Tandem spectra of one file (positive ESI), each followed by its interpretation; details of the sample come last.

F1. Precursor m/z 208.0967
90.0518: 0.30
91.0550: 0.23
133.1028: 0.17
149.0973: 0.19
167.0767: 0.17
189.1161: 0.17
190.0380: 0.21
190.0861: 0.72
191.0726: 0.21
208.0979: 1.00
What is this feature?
Ion formula C11H14NO3+; adduct and structure open. Retention time: 149 s.

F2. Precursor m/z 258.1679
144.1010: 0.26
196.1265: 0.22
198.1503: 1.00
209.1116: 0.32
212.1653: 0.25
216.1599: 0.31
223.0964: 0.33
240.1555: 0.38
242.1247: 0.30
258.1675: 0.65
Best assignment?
Ion formula probably C13H24NO4+. Retention time: 149 s.

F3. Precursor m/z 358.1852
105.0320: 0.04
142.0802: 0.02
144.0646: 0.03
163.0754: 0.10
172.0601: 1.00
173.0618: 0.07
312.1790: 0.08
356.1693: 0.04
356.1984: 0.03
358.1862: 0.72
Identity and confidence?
Ion formula probably C17H28NO7+. Confidence 0.79. Retention time: 150 s.
Peak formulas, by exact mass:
  105.0320: C7H5O+
  163.0754: C10H11O2+
  172.0601: C7H10NO4+
  312.1790: C16H26NO5+
  358.1862: C17H28NO7+ precursor

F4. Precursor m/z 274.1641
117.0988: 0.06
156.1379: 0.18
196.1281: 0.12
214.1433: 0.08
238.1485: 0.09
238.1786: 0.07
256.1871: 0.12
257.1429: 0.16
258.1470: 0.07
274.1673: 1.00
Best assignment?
Ion formula probably C13H24NO5+. This scan alone may not settle the call. Retention time: 150 s.

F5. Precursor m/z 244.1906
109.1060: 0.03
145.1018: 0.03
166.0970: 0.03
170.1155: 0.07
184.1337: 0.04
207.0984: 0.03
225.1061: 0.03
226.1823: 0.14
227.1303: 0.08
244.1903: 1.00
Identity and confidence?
Ion formula probably C13H26NO3+. Retention time: 151 s.

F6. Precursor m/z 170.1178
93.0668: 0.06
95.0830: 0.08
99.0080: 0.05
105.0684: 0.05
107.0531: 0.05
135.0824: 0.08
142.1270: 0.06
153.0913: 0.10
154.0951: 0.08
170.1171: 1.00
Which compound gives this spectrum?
Ion formula probably C9H16NO2+. Retention time: 154 s.

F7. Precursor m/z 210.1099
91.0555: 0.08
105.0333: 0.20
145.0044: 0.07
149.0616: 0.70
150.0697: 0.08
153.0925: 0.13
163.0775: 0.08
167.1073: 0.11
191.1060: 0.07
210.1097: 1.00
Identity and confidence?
Candidate ion formulas, none certain: C11H16NO3+ (50% of fragment height). If right, neutral C11H15NO3, [M+H]+. Assuming C11H16NO3+: peaks explained: 167.1073 C10H15O2+, 153.0925 C9H13O2+, 149.0616 C9H9O2+, 105.0333 C7H5O+, 91.0555 C7H7+. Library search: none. Retention time: 155 s.

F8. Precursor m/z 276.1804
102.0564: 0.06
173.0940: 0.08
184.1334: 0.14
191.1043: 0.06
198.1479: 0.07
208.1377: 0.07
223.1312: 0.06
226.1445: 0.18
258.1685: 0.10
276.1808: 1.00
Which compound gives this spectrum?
Ion formula probably C13H26NO5+. Confidence 0.78. Retention time: 155 s.
Ranked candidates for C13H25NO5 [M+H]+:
  CCC1C(CO)OC(COC)C(C)(NC(C)=O)C1O: 10%
  COC(=O)CCCCCN1CC(O)C(O)C(O)C1C: 4%
  COC1C(C)OC(C)C(NC(=O)CC(C)(C)O)C1O: 3%
  none of these: 83%
Peak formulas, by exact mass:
  102.0564: C4H8NO2+
  184.1334: C10H18NO2+
  198.1479: C11H20NO2+
  223.1312: C13H19O3+
  226.1445: C12H20NO3+
  258.1685: C13H24NO4+
  276.1808: C13H26NO5+ precursor

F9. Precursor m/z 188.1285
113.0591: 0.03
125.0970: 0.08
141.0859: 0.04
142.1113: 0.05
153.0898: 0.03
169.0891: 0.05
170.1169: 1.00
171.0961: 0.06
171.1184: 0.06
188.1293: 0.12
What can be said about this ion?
Likely formula C9H17NO3 ([M+H]+, ion C9H18NO3+). This scan alone may not settle the call. Confidence 0.91. Retention time: 156 s.
Ranked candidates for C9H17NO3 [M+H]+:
  8-amino-7-oxononanoic acid, CC(N)C(=O)CCCCCC(=O)O: 25%
  none of these: 75%
Peak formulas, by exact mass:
  125.0970: C8H13O+
  170.1169: C9H16NO2+
  188.1293: C9H18NO3+ precursor

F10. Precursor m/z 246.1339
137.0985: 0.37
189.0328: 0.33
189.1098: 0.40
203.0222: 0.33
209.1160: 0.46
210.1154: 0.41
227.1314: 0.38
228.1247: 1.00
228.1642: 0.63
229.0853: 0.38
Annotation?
Ion formula probably C11H20NO5+. This scan alone may not settle the call. Retention time: 159 s.

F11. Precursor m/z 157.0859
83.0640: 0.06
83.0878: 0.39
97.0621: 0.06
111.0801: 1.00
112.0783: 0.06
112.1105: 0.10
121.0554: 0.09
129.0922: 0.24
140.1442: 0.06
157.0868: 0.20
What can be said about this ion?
Likely formula C8H12O3 ([M+H]+, ion C8H13O3+). This scan alone may not settle the call. Confidence 0.72. Retention time: 160 s.
Peak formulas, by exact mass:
  111.0801: C7H11O+
  129.0922: C7H13O2+
  157.0868: C8H13O3+ precursor

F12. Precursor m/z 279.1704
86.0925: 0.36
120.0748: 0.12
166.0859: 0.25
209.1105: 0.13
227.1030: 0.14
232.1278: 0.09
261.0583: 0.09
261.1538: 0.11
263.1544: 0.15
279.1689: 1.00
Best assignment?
Ion formula probably C15H23N2O3+. This scan alone may not settle the call. Retention time: 160 s.

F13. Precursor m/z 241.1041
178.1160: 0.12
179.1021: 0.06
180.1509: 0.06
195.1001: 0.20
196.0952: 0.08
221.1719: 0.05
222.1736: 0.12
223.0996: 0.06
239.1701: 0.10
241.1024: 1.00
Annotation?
Ion formula probably C10H18NaO5+. Another ion of the same compound would help confirm this. Retention time: 160 s.

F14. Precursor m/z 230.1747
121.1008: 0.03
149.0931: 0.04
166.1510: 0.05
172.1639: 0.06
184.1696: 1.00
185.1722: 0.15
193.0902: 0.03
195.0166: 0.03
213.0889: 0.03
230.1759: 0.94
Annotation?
Likely formula C12H23NO3 ([M+H]+, ion C12H24NO3+). Class: Carboxylic acids and derivatives. This scan alone may not settle the call. Confidence 0.92. Retention time: 161 s.
Peak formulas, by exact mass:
  184.1696: C11H22NO+
  230.1759: C12H24NO3+ precursor

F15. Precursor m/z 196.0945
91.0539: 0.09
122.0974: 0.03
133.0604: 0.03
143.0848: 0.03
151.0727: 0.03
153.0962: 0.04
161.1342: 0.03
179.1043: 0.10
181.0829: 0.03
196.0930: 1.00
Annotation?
Ion formula probably C8H15NNaO3+. Another ion of the same compound would help confirm this. Retention time: 161 s.

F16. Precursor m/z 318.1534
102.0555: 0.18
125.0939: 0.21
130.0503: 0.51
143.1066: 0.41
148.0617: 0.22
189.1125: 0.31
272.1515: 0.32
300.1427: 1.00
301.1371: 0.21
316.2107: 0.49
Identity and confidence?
Likely formula C14H23NO7 ([M+H]+, ion C14H24NO7+). This scan alone may not settle the call. Confidence 0.71. Retention time: 163 s.
Peak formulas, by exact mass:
  102.0555: C4H8NO2+
  130.0503: C5H8NO3+
  143.1066: C8H15O2+
  148.0617: C5H10NO4+
  189.1125: C9H17O4+
  272.1515: C13H22NO5+
  300.1427: C14H22NO6+

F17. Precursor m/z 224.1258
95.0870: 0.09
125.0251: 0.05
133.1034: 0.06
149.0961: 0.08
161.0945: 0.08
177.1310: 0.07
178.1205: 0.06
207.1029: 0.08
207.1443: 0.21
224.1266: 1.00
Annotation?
Ion formula C10H19NNaO3+; adduct and structure open. Another ion of the same compound would help confirm this. Retention time: 165 s.

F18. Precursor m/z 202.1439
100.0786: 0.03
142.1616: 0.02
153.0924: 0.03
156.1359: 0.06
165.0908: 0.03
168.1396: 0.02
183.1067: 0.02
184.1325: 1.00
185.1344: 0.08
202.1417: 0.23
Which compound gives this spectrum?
Ion formula C10H20NO3+; adduct and structure open. This scan alone may not settle the call. Confidence 0.95. Retention time: 165 s.
Peak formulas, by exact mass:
  184.1325: C10H18NO2+
  202.1417: C10H20NO3+ precursor

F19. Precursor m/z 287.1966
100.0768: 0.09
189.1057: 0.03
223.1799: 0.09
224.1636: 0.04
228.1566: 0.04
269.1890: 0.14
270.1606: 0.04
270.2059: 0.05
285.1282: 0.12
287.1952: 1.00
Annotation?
Ion formula probably C14H27N2O4+. Another ion of the same compound would help confirm this. Retention time: 165 s.

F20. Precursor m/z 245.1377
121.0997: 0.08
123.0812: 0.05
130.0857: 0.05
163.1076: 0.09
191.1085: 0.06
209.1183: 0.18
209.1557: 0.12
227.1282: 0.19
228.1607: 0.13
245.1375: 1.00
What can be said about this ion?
Ion formula probably C12H21O5+. Retention time: 167 s.

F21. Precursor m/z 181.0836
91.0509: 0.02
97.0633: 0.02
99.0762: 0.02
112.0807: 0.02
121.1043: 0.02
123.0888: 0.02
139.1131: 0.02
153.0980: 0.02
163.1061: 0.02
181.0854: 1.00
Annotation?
Ion formula probably C10H13O3+. This scan alone may not settle the call. Retention time: 168 s.

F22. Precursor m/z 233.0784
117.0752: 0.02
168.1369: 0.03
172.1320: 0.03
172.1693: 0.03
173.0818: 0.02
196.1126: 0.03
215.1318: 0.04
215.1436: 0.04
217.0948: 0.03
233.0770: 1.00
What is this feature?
Ion formula probably C11H14NaO4+. Another ion of the same compound would help confirm this. Retention time: 169 s.

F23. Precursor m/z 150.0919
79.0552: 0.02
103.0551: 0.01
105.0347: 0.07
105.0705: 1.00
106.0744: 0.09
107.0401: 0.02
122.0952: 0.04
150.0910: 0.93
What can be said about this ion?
Ion formula probably C9H12NO+. Confidence 0.67. Retention time: 170 s.
Peak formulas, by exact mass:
  105.0347: C7H5O+
  105.0705: C8H9+
  150.0910: C9H12NO+ precursor

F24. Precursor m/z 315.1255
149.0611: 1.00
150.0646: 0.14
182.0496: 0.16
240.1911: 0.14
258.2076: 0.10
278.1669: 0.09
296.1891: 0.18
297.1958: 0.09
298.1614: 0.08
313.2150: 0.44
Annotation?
Ion formula probably C18H19O5+. This scan alone may not settle the call. Retention time: 170 s.

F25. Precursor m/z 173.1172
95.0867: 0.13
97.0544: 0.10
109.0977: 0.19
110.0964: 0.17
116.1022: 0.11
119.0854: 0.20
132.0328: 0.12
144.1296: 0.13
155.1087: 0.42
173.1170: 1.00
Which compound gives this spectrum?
Ion formula probably C9H17O3+. Retention time: 171 s.

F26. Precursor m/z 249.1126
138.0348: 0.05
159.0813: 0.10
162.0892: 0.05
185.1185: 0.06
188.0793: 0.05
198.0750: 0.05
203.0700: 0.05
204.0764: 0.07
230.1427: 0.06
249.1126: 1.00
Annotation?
Ion formula probably C14H17O4+. This scan alone may not settle the call. Retention time: 173 s.

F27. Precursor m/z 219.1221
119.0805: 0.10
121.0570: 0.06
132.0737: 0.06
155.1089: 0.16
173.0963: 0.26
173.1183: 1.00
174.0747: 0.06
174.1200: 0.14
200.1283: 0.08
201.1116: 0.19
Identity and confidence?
Likely formula C10H18O5 ([M+H]+, ion C10H19O5+). Confidence 0.79. Retention time: 173 s.
Peak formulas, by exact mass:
  173.1183: C9H17O3+
  201.1116: C10H17O4+

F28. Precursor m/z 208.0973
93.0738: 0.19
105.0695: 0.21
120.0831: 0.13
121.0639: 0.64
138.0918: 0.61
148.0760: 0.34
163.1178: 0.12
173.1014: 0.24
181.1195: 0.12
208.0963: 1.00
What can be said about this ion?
Ion formula probably C11H14NO3+. Confidence 0.81. Retention time: 173 s.
Peak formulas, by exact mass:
  105.0695: C8H9+
  121.0639: C8H9O+
  138.0918: C8H12NO+
  148.0760: C9H10NO+
  208.0963: C11H14NO3+ precursor

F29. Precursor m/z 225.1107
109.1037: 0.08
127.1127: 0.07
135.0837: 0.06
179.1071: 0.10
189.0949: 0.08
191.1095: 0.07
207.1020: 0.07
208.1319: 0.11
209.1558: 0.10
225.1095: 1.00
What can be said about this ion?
Mass differences fit H2O to 207.1020, CH2O2 to 179.1071. No formula scored well. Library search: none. Retention time: 175 s.

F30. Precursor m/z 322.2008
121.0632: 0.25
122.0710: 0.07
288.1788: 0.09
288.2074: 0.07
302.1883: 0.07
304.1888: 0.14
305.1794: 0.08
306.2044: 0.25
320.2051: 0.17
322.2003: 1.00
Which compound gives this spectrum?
Ion formula probably C18H28NO4+. Retention time: 176 s.

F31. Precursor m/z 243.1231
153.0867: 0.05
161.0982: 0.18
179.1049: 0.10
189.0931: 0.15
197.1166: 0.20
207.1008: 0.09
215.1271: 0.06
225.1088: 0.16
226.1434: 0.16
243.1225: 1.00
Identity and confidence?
Ion formula probably C12H19O5+. This scan alone may not settle the call. Retention time: 177 s.

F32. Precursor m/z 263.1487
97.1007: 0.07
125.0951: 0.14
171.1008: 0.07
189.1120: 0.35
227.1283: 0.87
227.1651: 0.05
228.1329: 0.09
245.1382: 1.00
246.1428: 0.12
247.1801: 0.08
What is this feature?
Tentatively the lipid MG 9:1;O2 (C12H22O6, [M+H]+). Confidence 0.51. Retention time: 180 s.
Peak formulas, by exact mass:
  97.1007: C7H13+
  125.0951: C8H13O+
  171.1008: C9H15O3+
  189.1120: C9H17O4+
  227.1283: C12H19O4+
  245.1382: C12H21O5+

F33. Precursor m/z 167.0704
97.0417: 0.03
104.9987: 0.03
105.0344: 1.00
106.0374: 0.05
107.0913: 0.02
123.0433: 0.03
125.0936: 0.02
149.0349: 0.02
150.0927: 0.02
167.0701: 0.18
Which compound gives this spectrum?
Tentatively 2-Hydroxyethyl benzoate, O=C(OCCO)c1ccccc1 (C9H10O3, [M+H]+). Confidence 0.70. Retention time: 180 s.
Ranked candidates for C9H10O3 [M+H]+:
  2-Hydroxyethyl benzoate, O=C(OCCO)c1ccccc1: 70%
  none of these: 30%
Peak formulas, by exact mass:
  105.0344: C7H5O+
  167.0701: C9H11O3+ precursor

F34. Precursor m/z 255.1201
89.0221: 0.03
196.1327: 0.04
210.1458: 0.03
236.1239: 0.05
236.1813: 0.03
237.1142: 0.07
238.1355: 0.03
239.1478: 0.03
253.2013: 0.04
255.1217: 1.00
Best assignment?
Ion formula C11H20NaO5+; adduct and structure open. Another ion of the same compound would help confirm this. Retention time: 180 s.

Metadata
Sample origin: Homo sapiens
Acquired on: maXis
Preparation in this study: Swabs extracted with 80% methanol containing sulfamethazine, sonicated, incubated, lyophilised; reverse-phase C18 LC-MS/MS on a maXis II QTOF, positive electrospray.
Extract: 80% methanol
Treatment: decomposition of donor body outdoors
Clinical group: deceased
Method: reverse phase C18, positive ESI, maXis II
Material: skin swab
Title: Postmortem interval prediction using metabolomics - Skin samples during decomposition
